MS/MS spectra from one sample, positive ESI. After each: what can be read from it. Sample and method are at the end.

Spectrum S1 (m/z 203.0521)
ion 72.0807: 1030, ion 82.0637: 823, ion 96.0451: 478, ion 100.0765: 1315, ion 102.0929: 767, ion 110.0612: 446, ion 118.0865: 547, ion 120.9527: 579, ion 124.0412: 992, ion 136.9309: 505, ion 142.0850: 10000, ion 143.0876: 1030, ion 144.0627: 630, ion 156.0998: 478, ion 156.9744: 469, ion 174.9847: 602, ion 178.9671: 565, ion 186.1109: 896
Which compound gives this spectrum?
Reads as inorganic or metal-containing ion. This scan alone may not settle the call. Confidence 0.74. Eluted at 0.3 min.

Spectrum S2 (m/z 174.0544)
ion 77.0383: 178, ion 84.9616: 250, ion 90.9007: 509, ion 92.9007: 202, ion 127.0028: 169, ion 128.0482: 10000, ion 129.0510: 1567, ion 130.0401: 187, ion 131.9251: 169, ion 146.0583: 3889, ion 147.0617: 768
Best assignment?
[M+H]+ of C10H7NO2; best candidate, uncertain: 2-quinolinecarboxylic acid, O=C(O)c1ccc2ccccc2n1. Confidence 0.64. Eluted at 1.3 min.
Peak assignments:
  m/z 128.0482 C9H6N+
  m/z 146.0583 C9H8NO+
Structure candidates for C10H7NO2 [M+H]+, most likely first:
  2-quinolinecarboxylic acid, O=C(O)c1ccc2ccccc2n1: 0.64
  none of these: 0.36

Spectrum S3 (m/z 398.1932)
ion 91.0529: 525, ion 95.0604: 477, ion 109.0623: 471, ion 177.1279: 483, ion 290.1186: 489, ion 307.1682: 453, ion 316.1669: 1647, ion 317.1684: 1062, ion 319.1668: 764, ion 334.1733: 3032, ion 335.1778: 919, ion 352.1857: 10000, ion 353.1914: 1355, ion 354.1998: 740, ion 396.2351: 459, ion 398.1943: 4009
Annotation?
Tentative composition C18H28N3O7+. Confidence 0.64. Eluted at 2.6 min.
Peak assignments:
  m/z 91.0529 C7H7+
  m/z 95.0604 C5H7N2+
  m/z 317.1684 C14H25N2O6+
  m/z 334.1733 C17H24N3O4+
  m/z 352.1857 C17H26N3O5+
  m/z 354.1998 C17H28N3O5+

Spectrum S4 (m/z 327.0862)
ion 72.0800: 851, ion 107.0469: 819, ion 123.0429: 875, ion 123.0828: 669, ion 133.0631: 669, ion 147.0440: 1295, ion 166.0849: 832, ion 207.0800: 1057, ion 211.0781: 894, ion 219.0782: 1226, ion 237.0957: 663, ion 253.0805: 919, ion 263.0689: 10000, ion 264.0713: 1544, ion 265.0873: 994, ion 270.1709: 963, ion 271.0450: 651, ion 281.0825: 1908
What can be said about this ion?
Ion formula C18H15O6+; adduct and structure open. This scan alone may not settle the call. Confidence 0.96. Eluted at 3.0 min.
Peak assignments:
  m/z 123.0429 C7H7O2+
  m/z 133.0631 C9H9O+
  m/z 147.0440 C9H7O2+
  m/z 207.0800 C15H11O+
  m/z 219.0782 C16H11O+
  m/z 263.0689 C17H11O3+

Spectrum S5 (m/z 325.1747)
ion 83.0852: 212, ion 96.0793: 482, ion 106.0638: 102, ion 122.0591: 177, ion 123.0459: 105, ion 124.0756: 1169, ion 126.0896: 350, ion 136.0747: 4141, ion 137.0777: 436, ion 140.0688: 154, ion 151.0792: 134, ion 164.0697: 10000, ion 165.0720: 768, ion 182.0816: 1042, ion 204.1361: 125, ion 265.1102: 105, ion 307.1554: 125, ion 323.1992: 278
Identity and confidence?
Tentative composition C16H25N2O5+. This scan alone may not settle the call. Confidence 0.59. Eluted at 3.2 min.
Peak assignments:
  m/z 96.0793 C6H10N+
  m/z 124.0756 C7H10NO+
  m/z 136.0747 C8H10NO+
  m/z 164.0697 C9H10NO2+

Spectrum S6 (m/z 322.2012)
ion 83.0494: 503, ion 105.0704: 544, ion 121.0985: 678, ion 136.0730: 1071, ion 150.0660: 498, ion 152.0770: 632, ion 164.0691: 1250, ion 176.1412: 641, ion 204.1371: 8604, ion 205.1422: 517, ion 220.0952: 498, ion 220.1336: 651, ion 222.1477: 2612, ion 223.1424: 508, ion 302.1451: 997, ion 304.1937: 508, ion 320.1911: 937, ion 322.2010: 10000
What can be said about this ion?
Likely formula C18H27NO4 ([M+H]+, ion C18H28NO4+). Confidence 0.79. Eluted at 3.3 min.
Peak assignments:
  m/z 83.0494 C5H7O+
  m/z 164.0691 C9H10NO2+
  m/z 176.1412 C12H18N+
  m/z 204.1371 C13H18NO+
  m/z 220.0952 C12H14NO3+
  m/z 222.1477 C13H20NO2+
  m/z 322.2010 precursor

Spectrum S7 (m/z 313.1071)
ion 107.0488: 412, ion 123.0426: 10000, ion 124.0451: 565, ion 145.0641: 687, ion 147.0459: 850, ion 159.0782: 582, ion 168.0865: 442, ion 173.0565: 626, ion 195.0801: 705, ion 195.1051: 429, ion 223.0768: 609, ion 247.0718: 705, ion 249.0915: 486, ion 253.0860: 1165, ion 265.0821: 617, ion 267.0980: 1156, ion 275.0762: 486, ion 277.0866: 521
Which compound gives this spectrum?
Likely formula C18H16O5 ([M+H]+, ion C18H17O5+). Confidence 0.82. Eluted at 3.3 min.
Peak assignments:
  m/z 107.0488 C7H7O+
  m/z 123.0426 C7H7O2+
  m/z 145.0641 C10H9O+
  m/z 159.0782 C11H11O+
  m/z 195.0801 C14H11O+
  m/z 247.0718 C17H11O2+
  m/z 265.0821 C17H13O3+
  m/z 267.0980 C17H15O3+

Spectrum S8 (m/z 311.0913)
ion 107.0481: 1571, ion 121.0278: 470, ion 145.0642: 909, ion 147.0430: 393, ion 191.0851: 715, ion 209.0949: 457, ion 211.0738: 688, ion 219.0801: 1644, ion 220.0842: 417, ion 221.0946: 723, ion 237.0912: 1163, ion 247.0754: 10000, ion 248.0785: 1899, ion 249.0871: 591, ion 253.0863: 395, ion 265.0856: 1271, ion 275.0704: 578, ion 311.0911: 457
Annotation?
Likely formula C18H14O5 ([M+H]+, ion C18H15O5+). Confidence 0.88. Eluted at 3.5 min.
Peak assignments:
  m/z 107.0481 C7H7O+
  m/z 121.0278 C7H5O2+
  m/z 145.0642 C10H9O+
  m/z 191.0851 C15H11+
  m/z 209.0949 C15H13O+
  m/z 211.0738 C14H11O2+
  m/z 219.0801 C16H11O+
  m/z 221.0946 C16H13O+
  m/z 247.0754 C17H11O2+
  m/z 249.0871 C17H13O2+
  m/z 265.0856 C17H13O3+
  m/z 311.0911 precursor

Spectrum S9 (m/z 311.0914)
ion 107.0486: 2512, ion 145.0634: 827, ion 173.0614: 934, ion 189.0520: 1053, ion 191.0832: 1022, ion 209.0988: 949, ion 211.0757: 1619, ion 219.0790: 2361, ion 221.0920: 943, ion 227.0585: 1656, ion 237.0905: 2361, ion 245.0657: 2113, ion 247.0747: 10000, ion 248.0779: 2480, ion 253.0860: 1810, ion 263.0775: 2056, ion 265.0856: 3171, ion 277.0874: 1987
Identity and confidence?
Likely formula C18H14O5 ([M+H]+, ion C18H15O5+). Confidence 0.78. Eluted at 3.5 min.
Peak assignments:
  m/z 107.0486 C7H7O+
  m/z 145.0634 C10H9O+
  m/z 189.0520 C11H9O3+
  m/z 191.0832 C15H11+
  m/z 219.0790 C16H11O+
  m/z 237.0905 C16H13O2+
  m/z 247.0747 C17H11O2+
  m/z 265.0856 C17H13O3+

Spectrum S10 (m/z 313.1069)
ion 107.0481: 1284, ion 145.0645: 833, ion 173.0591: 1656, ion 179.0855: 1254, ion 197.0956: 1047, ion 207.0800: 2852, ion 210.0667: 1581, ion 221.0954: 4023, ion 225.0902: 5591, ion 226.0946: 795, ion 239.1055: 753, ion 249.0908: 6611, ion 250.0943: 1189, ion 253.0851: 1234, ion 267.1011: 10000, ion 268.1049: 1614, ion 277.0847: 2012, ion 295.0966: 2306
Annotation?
Likely formula C18H16O5 ([M+H]+, ion C18H17O5+). Confidence 0.90. Eluted at 3.7 min.
Peak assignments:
  m/z 107.0481 C7H7O+
  m/z 145.0645 C10H9O+
  m/z 173.0591 C11H9O2+
  m/z 179.0855 C14H11+
  m/z 197.0956 C14H13O+
  m/z 207.0800 C15H11O+
  m/z 221.0954 C16H13O+
  m/z 225.0902 C15H13O2+
  m/z 239.1055 C16H15O2+
  m/z 249.0908 C17H13O2+
  m/z 253.0851 C16H13O3+
  m/z 267.1011 C17H15O3+
  m/z 277.0847 C18H13O3+

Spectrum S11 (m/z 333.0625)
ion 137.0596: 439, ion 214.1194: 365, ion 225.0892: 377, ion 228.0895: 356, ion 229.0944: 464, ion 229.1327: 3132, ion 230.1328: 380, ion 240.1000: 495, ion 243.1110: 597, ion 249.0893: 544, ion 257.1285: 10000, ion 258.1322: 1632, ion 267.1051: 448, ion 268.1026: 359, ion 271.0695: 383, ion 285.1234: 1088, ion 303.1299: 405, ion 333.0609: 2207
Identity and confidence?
Ion formula C12H14N4NaO4S+; adduct and structure open. Another ion of the same compound would help confirm this. Some main peaks are unassigned, so the spectrum may be mixed. Eluted at 3.9 min.

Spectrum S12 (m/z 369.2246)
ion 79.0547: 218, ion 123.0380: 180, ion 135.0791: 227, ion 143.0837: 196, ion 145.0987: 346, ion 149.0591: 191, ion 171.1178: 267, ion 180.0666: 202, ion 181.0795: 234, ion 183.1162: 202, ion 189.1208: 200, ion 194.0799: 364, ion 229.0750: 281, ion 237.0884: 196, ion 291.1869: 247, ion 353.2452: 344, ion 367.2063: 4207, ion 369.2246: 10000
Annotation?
Tentative composition C18H34NaO6+. This scan alone may not settle the call. Eluted at 3.9 min.

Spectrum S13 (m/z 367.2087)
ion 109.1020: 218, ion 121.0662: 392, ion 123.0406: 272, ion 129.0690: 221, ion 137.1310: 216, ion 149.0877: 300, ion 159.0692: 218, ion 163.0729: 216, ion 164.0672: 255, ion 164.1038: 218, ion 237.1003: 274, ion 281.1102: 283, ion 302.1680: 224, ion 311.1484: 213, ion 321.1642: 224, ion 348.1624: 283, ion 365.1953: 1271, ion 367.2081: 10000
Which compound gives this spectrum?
Tentative composition C18H32NaO6+. This scan alone may not settle the call. Eluted at 3.9 min.

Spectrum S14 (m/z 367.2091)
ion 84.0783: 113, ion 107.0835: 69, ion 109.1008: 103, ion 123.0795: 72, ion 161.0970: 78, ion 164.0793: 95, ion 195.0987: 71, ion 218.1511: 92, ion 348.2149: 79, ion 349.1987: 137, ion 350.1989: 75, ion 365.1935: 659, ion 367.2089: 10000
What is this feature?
Tentative composition C18H32NaO6+. This scan alone may not settle the call. Eluted at 4.1 min.

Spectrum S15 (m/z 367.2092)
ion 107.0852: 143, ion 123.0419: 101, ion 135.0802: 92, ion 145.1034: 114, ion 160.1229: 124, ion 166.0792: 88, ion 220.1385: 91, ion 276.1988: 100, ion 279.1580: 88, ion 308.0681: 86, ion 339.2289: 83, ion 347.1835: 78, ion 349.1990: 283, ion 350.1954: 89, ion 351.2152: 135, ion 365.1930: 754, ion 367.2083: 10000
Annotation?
Tentative composition C18H32NaO6+. This scan alone may not settle the call. Eluted at 4.1 min.

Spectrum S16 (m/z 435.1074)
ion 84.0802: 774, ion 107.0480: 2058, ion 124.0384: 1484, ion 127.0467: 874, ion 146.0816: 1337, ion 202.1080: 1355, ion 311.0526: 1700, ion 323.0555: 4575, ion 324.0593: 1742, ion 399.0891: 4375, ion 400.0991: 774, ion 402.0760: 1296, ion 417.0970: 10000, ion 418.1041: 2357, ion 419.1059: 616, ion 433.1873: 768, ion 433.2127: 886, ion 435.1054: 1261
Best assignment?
By mass alone: 84.0802 C5H10N+. Candidate ion formulas, none certain: C21H21N2NaO5P+ 0.13; C21H19F3N2O3P+ 0.11. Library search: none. Eluted at 4.1 min.

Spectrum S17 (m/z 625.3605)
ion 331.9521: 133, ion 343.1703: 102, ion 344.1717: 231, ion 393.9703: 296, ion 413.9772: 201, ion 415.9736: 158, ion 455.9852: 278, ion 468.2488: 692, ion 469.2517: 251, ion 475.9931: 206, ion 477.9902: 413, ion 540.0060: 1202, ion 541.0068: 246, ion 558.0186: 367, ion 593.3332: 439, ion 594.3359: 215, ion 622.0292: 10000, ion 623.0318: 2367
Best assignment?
Ion formula C34H49N4O7+; adduct and structure open. This scan alone may not settle the call. Some main peaks are unassigned, so the spectrum may be mixed. Eluted at 4.2 min.

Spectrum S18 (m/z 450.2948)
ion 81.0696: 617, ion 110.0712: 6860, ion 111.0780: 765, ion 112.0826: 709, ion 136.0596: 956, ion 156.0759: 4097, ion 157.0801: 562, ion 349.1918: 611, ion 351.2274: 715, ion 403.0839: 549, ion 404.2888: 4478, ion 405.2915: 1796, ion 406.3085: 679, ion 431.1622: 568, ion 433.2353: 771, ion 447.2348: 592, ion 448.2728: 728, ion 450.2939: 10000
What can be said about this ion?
Likely formula C24H39N3O5 ([M+H]+, ion C24H40N3O5+). Likely class: Carboxylic acids and derivatives. Confidence 0.77. Eluted at 4.3 min.
Peak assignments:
  m/z 81.0696 C6H9+
  m/z 110.0712 C5H8N3+
  m/z 136.0596 C4H10NO4+
  m/z 156.0759 C6H10N3O2+
  m/z 404.2888 C23H38N3O3+
  m/z 450.2939 precursor

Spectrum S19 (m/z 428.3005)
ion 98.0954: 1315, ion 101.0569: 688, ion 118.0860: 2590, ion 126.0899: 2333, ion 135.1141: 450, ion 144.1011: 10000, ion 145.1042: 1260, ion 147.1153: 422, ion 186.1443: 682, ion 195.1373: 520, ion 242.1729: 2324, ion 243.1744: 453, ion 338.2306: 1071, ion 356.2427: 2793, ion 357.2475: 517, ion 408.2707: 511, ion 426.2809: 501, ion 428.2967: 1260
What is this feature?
Tentative composition C23H42NO6+. Confidence 0.70. Eluted at 4.3 min.
Peak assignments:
  m/z 98.0954 C6H12N+
  m/z 118.0860 C5H12NO2+
  m/z 126.0899 C7H12NO+
  m/z 144.1011 C7H14NO2+
  m/z 147.1153 C11H15+
  m/z 195.1373 C12H19O2+
  m/z 242.1729 C13H24NO3+
  m/z 338.2306 C19H32NO4+
  m/z 356.2427 C19H34NO5+
  m/z 428.2967 precursor

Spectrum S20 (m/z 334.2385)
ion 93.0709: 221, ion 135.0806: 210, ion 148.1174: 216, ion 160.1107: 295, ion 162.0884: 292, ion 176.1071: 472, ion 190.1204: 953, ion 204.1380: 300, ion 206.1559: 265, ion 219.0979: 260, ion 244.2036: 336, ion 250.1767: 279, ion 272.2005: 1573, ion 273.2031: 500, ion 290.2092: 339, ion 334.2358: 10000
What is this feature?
Likely formula C20H31NO3 ([M+H]+, ion C20H32NO3+). Confidence 0.83. Eluted at 4.3 min.
Peak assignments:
  m/z 135.0806 C9H11O+
  m/z 160.1107 C11H14N+
  m/z 190.1204 C12H16NO+
  m/z 204.1380 C13H18NO+
  m/z 244.2036 C17H26N+
  m/z 250.1767 C15H24NO2+
  m/z 272.2005 C18H26NO+
  m/z 290.2092 C18H28NO2+
  m/z 334.2358 precursor

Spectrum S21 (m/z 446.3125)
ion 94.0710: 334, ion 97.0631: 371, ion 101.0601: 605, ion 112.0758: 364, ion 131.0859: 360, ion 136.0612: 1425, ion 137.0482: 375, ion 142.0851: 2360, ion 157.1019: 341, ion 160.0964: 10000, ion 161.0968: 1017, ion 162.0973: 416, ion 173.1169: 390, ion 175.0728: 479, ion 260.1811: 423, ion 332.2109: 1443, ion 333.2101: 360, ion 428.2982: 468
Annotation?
Tentative composition C23H44NO7+. Confidence 0.54. Eluted at 4.4 min.
Peak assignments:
  m/z 101.0601 C5H9O2+
  m/z 142.0851 C7H12NO2+
  m/z 160.0964 C7H14NO3+
  m/z 175.0728 C11H11O2+
  m/z 428.2982 C23H42NO6+
Structure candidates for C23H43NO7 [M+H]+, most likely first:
  CCC1CCC(C)C(OC2C(C)CC(C)C(OC3OCC(C)(O)C(NC)C3O)C2O)O1: 0.33
  none of these: 0.67

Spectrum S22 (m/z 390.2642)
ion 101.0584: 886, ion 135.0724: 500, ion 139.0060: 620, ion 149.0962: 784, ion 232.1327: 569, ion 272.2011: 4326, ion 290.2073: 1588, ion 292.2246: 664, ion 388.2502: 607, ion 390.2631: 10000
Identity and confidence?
Ion formula C23H36NO4+; adduct and structure open. This scan alone may not settle the call. Eluted at 4.5 min.

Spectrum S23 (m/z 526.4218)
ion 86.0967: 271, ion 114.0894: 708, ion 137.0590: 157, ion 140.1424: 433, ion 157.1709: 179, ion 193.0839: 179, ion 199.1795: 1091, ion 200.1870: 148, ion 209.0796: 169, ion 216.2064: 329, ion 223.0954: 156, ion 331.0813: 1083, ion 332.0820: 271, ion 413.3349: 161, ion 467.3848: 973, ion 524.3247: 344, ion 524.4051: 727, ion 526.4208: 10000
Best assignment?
By mass alone: 140.1424 C9H18N+, 86.0967 C5H12N+. Formula: undetermined. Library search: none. Eluted at 4.6 min.

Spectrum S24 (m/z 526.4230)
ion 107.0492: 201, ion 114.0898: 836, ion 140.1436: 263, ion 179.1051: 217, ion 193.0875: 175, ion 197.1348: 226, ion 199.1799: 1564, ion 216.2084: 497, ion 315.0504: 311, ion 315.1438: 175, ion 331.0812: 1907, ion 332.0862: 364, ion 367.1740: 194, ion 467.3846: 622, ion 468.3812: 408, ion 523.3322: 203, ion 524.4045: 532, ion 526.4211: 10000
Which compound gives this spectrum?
By mass alone: 107.0492 C7H7O+. Formula: undetermined. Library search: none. Eluted at 4.6 min.

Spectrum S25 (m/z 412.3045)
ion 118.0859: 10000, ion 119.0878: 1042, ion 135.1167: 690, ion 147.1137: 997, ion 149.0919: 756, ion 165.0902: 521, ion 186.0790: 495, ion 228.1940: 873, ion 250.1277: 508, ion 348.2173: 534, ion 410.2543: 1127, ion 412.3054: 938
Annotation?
Tentative composition C23H42NO5+. This scan alone may not settle the call. Confidence 0.84. Eluted at 5.0 min.
Peak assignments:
  m/z 118.0859 C5H12NO2+
  m/z 135.1167 C10H15+
  m/z 165.0902 C10H13O2+
  m/z 228.1940 C13H26NO2+
  m/z 412.3054 precursor

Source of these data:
Species: Ceratotherium simum simum
Mass spectrometer: maXis
Preparation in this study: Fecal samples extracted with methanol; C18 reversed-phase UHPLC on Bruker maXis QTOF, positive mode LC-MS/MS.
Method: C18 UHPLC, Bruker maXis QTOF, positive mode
Extract: methanol
Material: feces
Data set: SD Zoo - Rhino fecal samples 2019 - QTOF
Keywords: rhino, transition, fecal metabolome
